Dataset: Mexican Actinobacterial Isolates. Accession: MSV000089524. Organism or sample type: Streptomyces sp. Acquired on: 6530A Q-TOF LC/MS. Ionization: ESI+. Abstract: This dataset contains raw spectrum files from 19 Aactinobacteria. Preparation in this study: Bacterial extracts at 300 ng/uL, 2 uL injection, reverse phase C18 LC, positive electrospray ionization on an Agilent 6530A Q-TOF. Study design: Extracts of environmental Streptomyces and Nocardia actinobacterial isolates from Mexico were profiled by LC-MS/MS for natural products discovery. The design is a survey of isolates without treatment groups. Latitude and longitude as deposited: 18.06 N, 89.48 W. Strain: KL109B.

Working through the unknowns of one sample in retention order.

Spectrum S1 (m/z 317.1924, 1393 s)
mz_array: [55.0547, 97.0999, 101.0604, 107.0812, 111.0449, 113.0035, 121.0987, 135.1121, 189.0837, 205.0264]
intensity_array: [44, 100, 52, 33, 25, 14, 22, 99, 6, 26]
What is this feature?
By mass alone: 97.0999 C7H13+, 55.0547 C4H7+.

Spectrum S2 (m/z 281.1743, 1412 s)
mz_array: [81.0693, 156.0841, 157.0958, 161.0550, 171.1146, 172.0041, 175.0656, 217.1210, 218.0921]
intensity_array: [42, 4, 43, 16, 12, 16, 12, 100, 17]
label: ["C6H9+", null, null, null, null, null, null, null, null]
What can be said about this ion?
Tentative composition C14H26NaO4+. Another ion of the same compound would help confirm this. (p = 0.59)

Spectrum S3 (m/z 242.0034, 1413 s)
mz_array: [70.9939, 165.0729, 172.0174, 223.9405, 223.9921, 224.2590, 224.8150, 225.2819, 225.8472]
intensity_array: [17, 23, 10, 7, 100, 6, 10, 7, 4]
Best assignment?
Mass differences fit H2O to 223.9921. Formula candidates: C9H9NO3PS+, score 0.53; C10H9ClNO2S+, score 0.46. Top candidate: [M+H]+ of C9H8NO3PS. Assuming C9H9NO3PS+: peaks explained: 172.0174 C6H7NO3P+, 70.9939 C3H3S+.

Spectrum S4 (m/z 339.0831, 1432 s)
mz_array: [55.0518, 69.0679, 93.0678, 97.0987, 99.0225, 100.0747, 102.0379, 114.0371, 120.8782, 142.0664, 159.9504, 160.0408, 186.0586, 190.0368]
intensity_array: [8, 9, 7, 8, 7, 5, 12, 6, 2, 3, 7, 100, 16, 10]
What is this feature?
By mass alone: 69.0679 C5H9+. Formula candidates: C15H19N2O3S2+, score 0.22. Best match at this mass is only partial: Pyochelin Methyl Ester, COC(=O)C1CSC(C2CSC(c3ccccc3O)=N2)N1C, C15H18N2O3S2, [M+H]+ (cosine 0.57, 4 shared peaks).

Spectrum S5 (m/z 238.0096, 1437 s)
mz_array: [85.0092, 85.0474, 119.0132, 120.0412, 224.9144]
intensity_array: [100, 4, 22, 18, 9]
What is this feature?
Formula candidates: C4H10NNaO7P+, score 0.35.

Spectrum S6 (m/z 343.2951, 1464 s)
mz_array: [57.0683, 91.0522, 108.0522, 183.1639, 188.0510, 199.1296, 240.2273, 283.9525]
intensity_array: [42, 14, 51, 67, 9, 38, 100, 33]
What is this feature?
Tentative composition C19H39N2O3+. Much of the strong signal is not assigned to this ion.

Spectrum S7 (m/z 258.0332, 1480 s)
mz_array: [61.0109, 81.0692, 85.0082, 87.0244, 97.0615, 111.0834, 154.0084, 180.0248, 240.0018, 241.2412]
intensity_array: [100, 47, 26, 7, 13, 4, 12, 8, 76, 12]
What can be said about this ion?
Formula candidates: C11H13ClNO2S+, score 0.20.

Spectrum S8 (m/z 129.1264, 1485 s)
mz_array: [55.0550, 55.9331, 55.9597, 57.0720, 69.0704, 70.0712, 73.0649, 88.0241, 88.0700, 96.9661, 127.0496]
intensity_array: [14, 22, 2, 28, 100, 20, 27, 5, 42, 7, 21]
label: ["C4H7+ (C4H10O lost)", null, null, null, "C5H9+ (C3H8O lost)", null, "C4H9O+ (C4H8 lost)", null, null, null, null]
Annotation?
Tentative composition C8H17O+. (p = 0.66).
Chance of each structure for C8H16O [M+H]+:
Octanal, CCCCCCCC=O: 0.30
1-Octen-3-ol, C=CC(O)CCCCC: 0.07
2-Ethylhexanal, CCCCC(C=O)CC: 0.04
something else: 0.59

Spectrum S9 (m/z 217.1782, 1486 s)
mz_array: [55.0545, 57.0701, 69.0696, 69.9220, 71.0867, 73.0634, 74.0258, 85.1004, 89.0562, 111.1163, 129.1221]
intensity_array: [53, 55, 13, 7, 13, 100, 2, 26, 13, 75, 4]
label: ["C4H7+ (C8H18O3 lost)", "C4H9+ (C8H16O3 lost)", "C5H9+ (C7H16O3 lost)", null, "C5H11+ (C7H14O3 lost)", "C4H9O+ (C8H16O2 lost)", null, "C6H13+ (C6H12O3 lost)", null, "C8H15+ (C4H10O3 lost)", null]
Which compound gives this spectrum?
C12H25O3+; most likely C12H24O3 as [M+H]+. No structure assigned. (p = 0.86).
Chance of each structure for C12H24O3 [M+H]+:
CC(C)C(=O)OCC(C)(C)C(O)C(C)C: 0.27
(1-hydroxy-2,2,4-trimethylpentan-3-yl) 2-methylpropanoate, CC(C)C(=O)OC(C(C)C)C(C)(C)CO: 0.07
3-hydroxy-2,4,4-trimethylpentyl 2-methylpropanoate, CC(C)C(=O)OCC(C)C(O)C(C)(C)C: 0.03
CC(C)C(=O)OC(C(C)CO)C(C)(C)C: 0.03
something else: 0.60

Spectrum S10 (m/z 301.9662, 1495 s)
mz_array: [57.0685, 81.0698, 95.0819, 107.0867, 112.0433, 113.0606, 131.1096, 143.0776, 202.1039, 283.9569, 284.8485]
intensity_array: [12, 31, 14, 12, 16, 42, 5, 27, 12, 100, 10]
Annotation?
Mass differences fit H2O to 283.9569. By mass alone: 57.0685 C4H9+. Formula candidates: C10H9BrNO5+, score 0.10.

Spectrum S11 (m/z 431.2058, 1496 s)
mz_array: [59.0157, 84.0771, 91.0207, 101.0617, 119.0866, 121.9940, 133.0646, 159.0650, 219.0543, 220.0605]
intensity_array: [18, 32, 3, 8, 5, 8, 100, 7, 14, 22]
label: [null, null, null, null, "C9H11+", null, "C9H9O+", "C7H11O4+", null, null]
What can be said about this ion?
C24H31O7+; most likely C24H30O7 as [M+H]+. No structure assigned. Likely class: Benzene and substituted derivatives. This scan alone may not settle the call. (p = 0.82)

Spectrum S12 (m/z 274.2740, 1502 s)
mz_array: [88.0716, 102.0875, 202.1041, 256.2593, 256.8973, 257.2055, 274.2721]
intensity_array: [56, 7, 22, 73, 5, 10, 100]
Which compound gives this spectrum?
The ion is C16H36NO2+.

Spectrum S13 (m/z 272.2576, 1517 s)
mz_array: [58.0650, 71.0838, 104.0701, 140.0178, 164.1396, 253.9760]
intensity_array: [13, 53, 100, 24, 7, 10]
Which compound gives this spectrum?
By mass alone: 104.0701 C4H10NO2+, 71.0838 C5H11+, 58.0650 C3H8N+. Formula candidates: C16H34NO2+, score 0.41.

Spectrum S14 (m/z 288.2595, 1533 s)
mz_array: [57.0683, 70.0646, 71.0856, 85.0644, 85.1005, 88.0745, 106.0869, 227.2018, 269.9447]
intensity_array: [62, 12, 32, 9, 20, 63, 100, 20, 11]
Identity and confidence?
By mass alone: 88.0745 C4H10NO+, 85.1005 C6H13+, 71.0856 C5H11+, 70.0646 C4H8N+, 57.0683 C4H9+.

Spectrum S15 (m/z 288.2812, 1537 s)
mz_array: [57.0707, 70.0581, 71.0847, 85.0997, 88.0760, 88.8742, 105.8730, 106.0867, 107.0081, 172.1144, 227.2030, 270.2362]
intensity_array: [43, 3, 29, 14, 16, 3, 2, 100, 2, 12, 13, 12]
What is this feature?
By mass alone: 88.0760 C4H10NO+, 85.0997 C6H13+, 71.0847 C5H11+, 57.0707 C4H9+.
